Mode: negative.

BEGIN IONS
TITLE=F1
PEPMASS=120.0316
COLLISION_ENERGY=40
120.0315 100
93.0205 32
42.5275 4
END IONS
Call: Ion C4H2N5-, likely [M-H]- of C4H3N5; structure open. A better scan would help confirm this. tR 2.9 min.
Possible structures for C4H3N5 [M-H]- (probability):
  4% 7H-imidazo[4,5-e][1,2,4]triazine, c1nnc2[nH]cnc2n1
  3% 1H-imidazo[4,5-d]imidazol-5-imine, N=C1N=c2nc[nH]c2=N1
  3% 4-amino-1,3,5-triazine-2-carbonitrile, N#Cc1ncnc(N)n1
  90% other

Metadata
MS platform: Thermo Orbitrap Exploris 240
This injection: run type: pooled QC; tissue factor: Pooled Sample; material: Plant; treatment factor: No Treatment
Project: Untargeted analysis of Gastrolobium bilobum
